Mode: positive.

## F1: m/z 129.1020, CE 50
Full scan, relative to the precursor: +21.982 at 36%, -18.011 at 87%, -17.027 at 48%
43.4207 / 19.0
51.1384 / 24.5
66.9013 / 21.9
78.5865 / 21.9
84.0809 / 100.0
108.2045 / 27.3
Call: The ion is C6H13N2O+. A better scan would help confirm this. Much of the strong signal is not assigned to this ion. It comes off at 12.2 min.

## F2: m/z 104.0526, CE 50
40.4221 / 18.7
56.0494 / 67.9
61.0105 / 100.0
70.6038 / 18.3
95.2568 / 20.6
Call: The ion is C4H10NS+. Possibly formed in the source. Confidence 1.00. The spectrum may be mixed. It comes off at 12.2 min.
Fragment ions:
  56.0494: C3H6N+ (loss of CH4S)
  61.0105: C2H5S+ (loss of C2H5N)

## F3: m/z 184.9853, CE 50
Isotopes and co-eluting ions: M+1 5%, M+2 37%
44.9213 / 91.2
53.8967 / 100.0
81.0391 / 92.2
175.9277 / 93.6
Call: Reads as inorganic or metal-containing ion. Confidence 0.65. It comes off at 12.3 min.

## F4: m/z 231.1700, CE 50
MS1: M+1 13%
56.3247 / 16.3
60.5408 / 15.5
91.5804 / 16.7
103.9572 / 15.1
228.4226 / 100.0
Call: The ion is C11H23N2O3+. A better scan would help confirm this. Much of the strong signal is not assigned to this ion. It comes off at 12.3 min.

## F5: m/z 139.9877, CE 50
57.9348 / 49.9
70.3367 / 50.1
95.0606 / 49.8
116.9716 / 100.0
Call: Reads as inorganic or metal-containing ion. Confidence 0.80. The spectrum may be mixed. It comes off at 12.3 min.

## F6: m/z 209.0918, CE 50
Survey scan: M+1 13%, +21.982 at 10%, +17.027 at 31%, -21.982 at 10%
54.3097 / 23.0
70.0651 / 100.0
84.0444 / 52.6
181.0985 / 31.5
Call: The ion is C10H13N2O3+. Confidence 1.00. It comes off at 12.3 min.
Fragment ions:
  70.0651: C4H8N+
  84.0444: C4H6NO+
Ranked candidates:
  1,7-diazatricyclo[7.3.0.03,7]dodecane-2,6,8-trione, O=C1C2CCC(=O)N2C(=O)C2CCCN12 as [M+H]+, p=21%
  Cyclo(Pro-Glu), O=C(O)CCC1NC(=O)C2CCCN2C1=O as [M+H-H2O]+, p=10%
  PyroGlu-Pro, O=C1CCC(C(=O)N2CCCC2C(=O)O)N1 as [M+H-H2O]+, p=6%
  not listed, p=63%

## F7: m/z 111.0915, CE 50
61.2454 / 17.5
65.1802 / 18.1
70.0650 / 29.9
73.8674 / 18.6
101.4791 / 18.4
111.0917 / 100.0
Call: The ion is C6H11N2+. A better scan would help confirm this. The spectrum may be mixed. It comes off at 12.3 min.

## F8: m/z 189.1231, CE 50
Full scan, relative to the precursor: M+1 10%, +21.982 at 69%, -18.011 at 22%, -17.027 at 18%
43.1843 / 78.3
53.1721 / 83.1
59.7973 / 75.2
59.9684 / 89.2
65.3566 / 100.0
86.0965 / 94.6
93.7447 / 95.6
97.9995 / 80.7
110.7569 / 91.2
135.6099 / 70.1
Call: Tentative composition C8H17N2O3+. Much of the strong signal is not assigned to this ion. It comes off at 12.4 min.

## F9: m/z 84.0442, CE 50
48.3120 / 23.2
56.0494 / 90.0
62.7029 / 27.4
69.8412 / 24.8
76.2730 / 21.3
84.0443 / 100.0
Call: The ion is C4H6NO+. A better scan would help confirm this. The spectrum may be mixed. It comes off at 12.4 min.

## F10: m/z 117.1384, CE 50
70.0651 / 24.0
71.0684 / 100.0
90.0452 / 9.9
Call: Tentative composition C6H17N2+. Much of the strong signal is not assigned to this ion. The spectrum may be mixed. It comes off at 12.4 min.

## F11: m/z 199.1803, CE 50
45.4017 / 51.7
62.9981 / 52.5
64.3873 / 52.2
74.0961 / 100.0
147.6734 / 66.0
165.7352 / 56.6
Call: Tentative composition C11H23N2O+. Possibly formed in the source. Much of the strong signal is not assigned to this ion. The spectrum may be mixed. It comes off at 12.4 min.

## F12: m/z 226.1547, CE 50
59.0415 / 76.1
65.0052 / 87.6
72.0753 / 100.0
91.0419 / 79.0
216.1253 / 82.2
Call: The ion is C11H20N3O2+. A better scan would help confirm this. Much of the strong signal is not assigned to this ion. The spectrum may be mixed. It comes off at 12.4 min.

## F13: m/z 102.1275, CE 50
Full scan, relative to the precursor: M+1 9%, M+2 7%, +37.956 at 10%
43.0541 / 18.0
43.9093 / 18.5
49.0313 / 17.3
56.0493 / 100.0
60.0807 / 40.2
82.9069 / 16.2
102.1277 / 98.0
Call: Likely formula C6H15N ([M+H]+, ion C6H16N+). It comes off at 12.5 min.

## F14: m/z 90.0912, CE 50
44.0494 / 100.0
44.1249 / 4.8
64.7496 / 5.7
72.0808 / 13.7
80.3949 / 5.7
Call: Likely formula C4H11NO ([M+H]+, ion C4H12NO+). Confidence 0.99. The spectrum may be mixed. It comes off at 12.5 min.
Fragment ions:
  44.0494: C2H6N+ (loss of C2H6O)
  72.0808: C4H10N+ (loss of H2O)
Ranked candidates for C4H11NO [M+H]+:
  Dimethylethanolamine, CN(C)CCO, p=38%
  2-(ethylamino)ethanol, CCNCCO, p=12%
  3-(methylamino)propan-1-ol, CNCCCO, p=4%
  not listed, p=46%

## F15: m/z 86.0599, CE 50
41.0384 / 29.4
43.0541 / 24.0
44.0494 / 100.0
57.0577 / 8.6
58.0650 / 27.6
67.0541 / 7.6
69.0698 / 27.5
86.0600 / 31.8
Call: Likely formula C4H7NO ([M+H]+, ion C4H8NO+). Confidence 0.89. The spectrum may be mixed. It comes off at 12.5 min.
Fragment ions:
  41.0384: C3H5+ (loss of CH3NO)
  43.0541: C3H7+ (loss of HNCO)
  44.0494: C2H6N+ (loss of C2H2O)
  58.0650: C3H8N+ (loss of CO)
  86.0600: C4H8NO+ precursor
Ranked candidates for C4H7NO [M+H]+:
  pyrrolidin-3-one, O=C1CCNC1, p=10%
  2-methylazetidin-3-one, CC1NCC1=O, p=3%
  not listed, p=87%

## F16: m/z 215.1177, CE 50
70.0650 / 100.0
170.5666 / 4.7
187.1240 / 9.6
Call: The ion is C13H15N2O+. Confidence 0.95. The spectrum may be mixed. It comes off at 12.5 min.
Fragment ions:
  70.0650: C4H8N+
  187.1240: C12H15N2+ (loss of CO)

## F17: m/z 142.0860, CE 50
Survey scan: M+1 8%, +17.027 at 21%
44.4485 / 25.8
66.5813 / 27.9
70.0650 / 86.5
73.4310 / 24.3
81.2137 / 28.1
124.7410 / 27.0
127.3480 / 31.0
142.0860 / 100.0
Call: The ion is C7H12NO2+. A better scan would help confirm this. It comes off at 12.6 min.

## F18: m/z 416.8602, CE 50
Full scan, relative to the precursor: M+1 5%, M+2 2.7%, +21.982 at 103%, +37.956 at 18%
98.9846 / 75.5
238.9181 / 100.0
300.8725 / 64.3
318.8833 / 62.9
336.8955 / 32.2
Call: Reads as inorganic or metal-containing ion. Confidence 0.80. It comes off at 12.6 min.

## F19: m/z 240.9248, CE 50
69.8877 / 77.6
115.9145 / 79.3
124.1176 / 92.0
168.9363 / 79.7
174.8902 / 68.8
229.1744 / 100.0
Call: Reads as inorganic or metal-containing ion. Confidence 0.65. The spectrum may be mixed. It comes off at 12.6 min.

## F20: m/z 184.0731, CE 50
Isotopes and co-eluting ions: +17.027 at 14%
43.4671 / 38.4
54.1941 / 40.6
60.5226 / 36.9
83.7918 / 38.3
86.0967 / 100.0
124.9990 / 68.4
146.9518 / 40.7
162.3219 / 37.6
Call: The ion is C5H15NO4P+. A better scan would help confirm this. Much of the strong signal is not assigned to this ion. It comes off at 12.6 min.

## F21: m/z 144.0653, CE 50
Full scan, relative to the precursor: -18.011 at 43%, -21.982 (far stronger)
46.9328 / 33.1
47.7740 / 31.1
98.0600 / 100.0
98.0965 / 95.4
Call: Likely formula C6H9NO3 ([M+H]+, ion C6H10NO3+). Much of the strong signal is not assigned to this ion. It comes off at 12.7 min.

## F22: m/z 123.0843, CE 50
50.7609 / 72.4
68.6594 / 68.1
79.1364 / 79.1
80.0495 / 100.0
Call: Tentative composition C4H12NO3+. The selected precursor is its M+1 isotope peak. The spectrum may be mixed. It comes off at 12.7 min.

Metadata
MS platform: Thermo Orbitrap Exploris 240
Run type: blank
Run details: material: Bacterial cells
Dataset: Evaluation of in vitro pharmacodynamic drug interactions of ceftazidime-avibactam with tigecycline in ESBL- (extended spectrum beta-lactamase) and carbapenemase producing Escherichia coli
